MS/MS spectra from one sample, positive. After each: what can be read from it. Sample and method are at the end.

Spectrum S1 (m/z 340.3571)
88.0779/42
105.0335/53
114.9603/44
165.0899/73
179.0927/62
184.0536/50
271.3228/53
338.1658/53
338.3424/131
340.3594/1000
Tentative composition C22H46NO+. Retention 9.5 min.

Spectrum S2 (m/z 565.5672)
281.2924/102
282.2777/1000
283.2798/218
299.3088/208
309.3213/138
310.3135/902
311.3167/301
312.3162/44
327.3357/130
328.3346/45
Tentative composition C36H73N2O2+. The call may need more than this one scan. Retention 9.6 min.

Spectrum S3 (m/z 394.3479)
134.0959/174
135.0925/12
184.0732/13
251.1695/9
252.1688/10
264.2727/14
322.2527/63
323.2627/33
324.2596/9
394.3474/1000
Likely DODPA, CC(C)(C)CC(C)(C)c1ccc(Nc2ccc(C(C)(C)CC(C)(C)C)cc2)cc1 or a close isomer (C28H43N, [M+H]+). A better scan would help confirm this. Estimated probability 0.76. Retention 9.9 min.
Peak assignments: 394.3474 = precursor | 322.2527 = C23H32N+ | 134.0959 = C9H12N+
Structure candidates for C28H43N [M+H]+, most likely first: DODPA, CC(C)(C)CC(C)(C)c1ccc(Nc2ccc(C(C)(C)CC(C)(C)C)cc2)cc1: 0.43 | CCCCCC(C)(C)c1ccc(Nc2ccc(C(C)(C)CCCCC)cc2)cc1: 0.12 | CCC(C)(C)C(C)(C)c1ccc(Nc2ccc(C(C)(C)C(C)(C)CC)cc2)cc1: 0.04 | CCCC(C)C(C)(C)c1ccc(Nc2ccc(C(C)(C)C(C)CCC)cc2)cc1: 0.03 | other: 0.38

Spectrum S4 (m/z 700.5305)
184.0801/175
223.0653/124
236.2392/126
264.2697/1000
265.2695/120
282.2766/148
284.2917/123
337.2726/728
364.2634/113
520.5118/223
Tentative composition C39H75NO7P+. Class: Glycerophospholipids. Estimated probability 0.77. Retention 9.9 min.
Peak assignments: 364.2634 = C25H34NO+ | 337.2726 = C21H37O3+ | 264.2697 = C18H34N+

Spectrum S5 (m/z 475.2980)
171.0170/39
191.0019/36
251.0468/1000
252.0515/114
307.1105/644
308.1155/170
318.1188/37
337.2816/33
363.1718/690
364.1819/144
Ion C28H44O4P+, likely [M+H]+ of C28H43O4P; structure open. Class: Organic phosphoric acids and derivatives. Estimated probability 0.90. Retention 9.9 min.
Peak assignments: 363.1718 = C20H28O4P+ | 307.1105 = C16H20O4P+ | 251.0468 = C12H12O4P+
Structure candidates for C28H43O4P [M+H]+, most likely first: bis(2,4-ditert-butylphenyl) hydrogen phosphate, CC(C)(C)c1ccc(OP(=O)(O)Oc2ccc(C(C)(C)C)cc2C(C)(C)C)c(C(C)(C)C)c1: 0.30 | bis(2,6-ditert-butylphenyl) hydrogen phosphate, CC(C)(C)c1cccc(C(C)(C)C)c1OP(=O)(O)Oc1c(C(C)(C)C)cccc1C(C)(C)C: 0.07 | CC(C)(C)CC(C)(C)c1ccc(OP(=O)(O)Oc2ccc(C(C)(C)CC(C)(C)C)cc2)cc1: 0.04 | bis(3,5-ditert-butylphenyl) hydrogen phosphate, CC(C)(C)c1cc(OP(=O)(O)Oc2cc(C(C)(C)C)cc(C(C)(C)C)c2)cc(C(C)(C)C)c1: 0.03 | other: 0.56

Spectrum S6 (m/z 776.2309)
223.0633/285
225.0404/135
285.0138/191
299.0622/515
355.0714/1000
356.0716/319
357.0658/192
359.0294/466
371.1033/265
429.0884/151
Reads as siloxane background ion. Estimated probability 0.95. Retention 9.9 min.

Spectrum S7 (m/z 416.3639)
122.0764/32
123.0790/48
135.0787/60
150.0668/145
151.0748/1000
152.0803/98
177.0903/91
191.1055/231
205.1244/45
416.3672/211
Formula candidates: C26H46N3O+ 0.46. Retention 10.3 min.

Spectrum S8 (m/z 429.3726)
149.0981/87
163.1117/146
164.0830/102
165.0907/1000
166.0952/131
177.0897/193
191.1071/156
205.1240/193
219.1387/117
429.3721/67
Ion C29H49O2+, likely [M+H]+ of C29H48O2; structure open. Class: Prenol lipids. Estimated probability 0.73. Retention 10.5 min.
Peak assignments: 429.3721 = precursor | 219.1387 = C14H19O2+ | 191.1071 = C12H15O2+ | 165.0907 = C10H13O2+ | 164.0830 = C10H12O2+• | 163.1117 = C11H15O+
Structure candidates for C29H48O2 [M+H]+, most likely first: C=C(C)CCCC(C)CCCC(C)CCCC1(C)CCc2c(C)c(O)c(C)c(C)c2O1: 0.30 | C=C(C)C(CCC(C)CCCC(C)C)CCC1(C)CCc2c(C)c(O)c(C)c(C)c2O1: 0.03 | other: 0.67

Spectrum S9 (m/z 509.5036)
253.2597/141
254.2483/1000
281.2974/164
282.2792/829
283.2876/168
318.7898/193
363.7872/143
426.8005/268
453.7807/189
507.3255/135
Tentative composition C32H65N2O2+. A better scan would help confirm this. Estimated probability 0.77. Retention 10.5 min.
Peak assignments: 282.2792 = C18H36NO+ | 254.2483 = C16H32NO+

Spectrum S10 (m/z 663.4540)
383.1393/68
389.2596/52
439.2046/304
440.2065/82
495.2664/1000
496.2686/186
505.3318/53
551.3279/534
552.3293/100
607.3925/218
[M+H]+ of C42H63O4P, probably Tris(2,4-di-tert-butylphenyl)phosphate, CC(C)(C)c1ccc(OP(=O)(Oc2ccc(C(C)(C)C)cc2C(C)(C)C)Oc2ccc(C(C)(C)C)cc2C(C)(C)C)c(C(C)(C)C)c1. Class: Organic phosphoric acids and derivatives. Estimated probability 0.82. Retention 11.1 min.
Peak assignments: 607.3925 = C38H56O4P+ | 551.3279 = C34H48O4P+ | 495.2664 = C30H40O4P+ | 439.2046 = C26H32O4P+ | 383.1393 = C22H24O4P+
Structure candidates for C42H63O4P [M+H]+, most likely first: Tris(2,4-di-tert-butylphenyl)phosphate, CC(C)(C)c1ccc(OP(=O)(Oc2ccc(C(C)(C)C)cc2C(C)(C)C)Oc2ccc(C(C)(C)C)cc2C(C)(C)C)c(C(C)(C)C)c1: 0.82 | other: 0.18

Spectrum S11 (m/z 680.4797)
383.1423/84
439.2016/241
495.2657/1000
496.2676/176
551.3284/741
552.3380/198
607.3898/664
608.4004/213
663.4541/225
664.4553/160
[M+NH4]+ of C42H63O4P, probably Tris(2,4-di-tert-butylphenyl)phosphate, CC(C)(C)c1ccc(OP(=O)(Oc2ccc(C(C)(C)C)cc2C(C)(C)C)Oc2ccc(C(C)(C)C)cc2C(C)(C)C)c(C(C)(C)C)c1. Estimated probability 0.80. Retention 11.1 min.
Peak assignments: 663.4541 = C42H64O4P+ | 608.4004 = C38H57O4P+• | 607.3898 = C38H56O4P+ | 552.3380 = C34H49O4P+• | 551.3284 = C34H48O4P+ | 495.2657 = C30H40O4P+ | 439.2016 = C26H32O4P+ | 383.1423 = C22H24O4P+
Structure candidates for C42H63O4P [M+NH4]+, most likely first: Tris(2,4-di-tert-butylphenyl)phosphate, CC(C)(C)c1ccc(OP(=O)(Oc2ccc(C(C)(C)C)cc2C(C)(C)C)Oc2ccc(C(C)(C)C)cc2C(C)(C)C)c(C(C)(C)C)c1: 0.80 | other: 0.20

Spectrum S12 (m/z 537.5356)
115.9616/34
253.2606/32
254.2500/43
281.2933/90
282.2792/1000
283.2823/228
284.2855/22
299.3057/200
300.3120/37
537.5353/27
[M+H]+ of C34H68N2O2; a weak lead is N-[2-(hexadecanoylamino)ethyl]hexadecanamide, CCCCCCCCCCCCCCCC(=O)NCCNC(=O)CCCCCCCCCCCCCCC or something close to it. A better scan would help confirm this. Estimated probability 0.70. Retention 11.2 min.
Peak assignments: 537.5353 = precursor | 299.3057 = C18H39N2O+ | 282.2792 = C18H36NO+
Structure candidates for C34H68N2O2 [M+H]+, most likely first: N-[2-(hexadecanoylamino)ethyl]hexadecanamide, CCCCCCCCCCCCCCCC(=O)NCCNC(=O)CCCCCCCCCCCCCCC: 0.70 | other: 0.30

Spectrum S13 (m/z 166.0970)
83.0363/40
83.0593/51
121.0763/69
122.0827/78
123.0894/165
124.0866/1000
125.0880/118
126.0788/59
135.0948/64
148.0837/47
Ion C8H12N3O+, likely [M+H]+ of C8H11N3O; structure open. A better scan would help confirm this. Estimated probability 0.88. Retention 12.1 min.
Peak assignments: 124.0866 = C6H10N3+ | 121.0763 = C7H9N2+
Structure candidates for C8H11N3O [M+H]+, most likely first: CC(=O)Nc1nc(N)ccc1C (in silico): 0.05 | CC(=O)Nc1ccc(C)c(N)n1 (in silico): 0.04 | CC(=O)Nc1cc(C)cc(N)n1 (in silico): 0.03 | other: 0.88

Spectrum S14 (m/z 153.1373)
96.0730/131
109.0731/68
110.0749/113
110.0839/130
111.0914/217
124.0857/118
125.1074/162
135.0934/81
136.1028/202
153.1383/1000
Mass differences fit C3H6 to 111.0914. Low-mass fragments fit 125.1074 C7H13N2+, 111.0914 C6H11N2+. Retention 12.2 min.

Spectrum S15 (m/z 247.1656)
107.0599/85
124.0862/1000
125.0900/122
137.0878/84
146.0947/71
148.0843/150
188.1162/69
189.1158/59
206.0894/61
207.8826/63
Tentative composition C11H23N2O4+. Some main peaks are unassigned, so the spectrum may be mixed. Retention 12.2 min.

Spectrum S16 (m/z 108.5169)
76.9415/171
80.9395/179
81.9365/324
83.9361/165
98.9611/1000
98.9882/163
Reads as inorganic or metal-containing ion. Estimated probability 0.80. Retention 12.2 min.

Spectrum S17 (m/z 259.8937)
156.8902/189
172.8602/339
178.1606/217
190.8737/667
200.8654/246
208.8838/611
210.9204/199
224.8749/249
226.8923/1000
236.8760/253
Reads as inorganic or metal-containing ion. Estimated probability 0.65. Retention 12.2 min.

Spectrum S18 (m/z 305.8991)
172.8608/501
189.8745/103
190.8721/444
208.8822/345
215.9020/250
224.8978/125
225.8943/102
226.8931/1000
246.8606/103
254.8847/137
Reads as inorganic or metal-containing ion. Estimated probability 0.80. Retention 12.3 min.

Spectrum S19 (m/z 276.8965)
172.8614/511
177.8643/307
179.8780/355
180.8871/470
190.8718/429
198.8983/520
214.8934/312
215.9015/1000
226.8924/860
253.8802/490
Reads as inorganic or metal-containing ion. Estimated probability 0.80. Retention 12.4 min.

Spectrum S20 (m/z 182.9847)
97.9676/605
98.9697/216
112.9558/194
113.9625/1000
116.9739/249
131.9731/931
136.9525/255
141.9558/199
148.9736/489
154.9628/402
Reads as inorganic or metal-containing ion. Estimated probability 0.80. Retention 12.4 min.

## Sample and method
Organism or sample type: Homo sapiens
MS platform: maXis
Sample: clinical group: healthy; material: breast milk; extract: methanol-water (4:1); method: positive ESI, C18 RP-UPLC, maXis Impact, 10 uL injection
Keywords: breast milk, GNPS, SEED CMI
MassIVE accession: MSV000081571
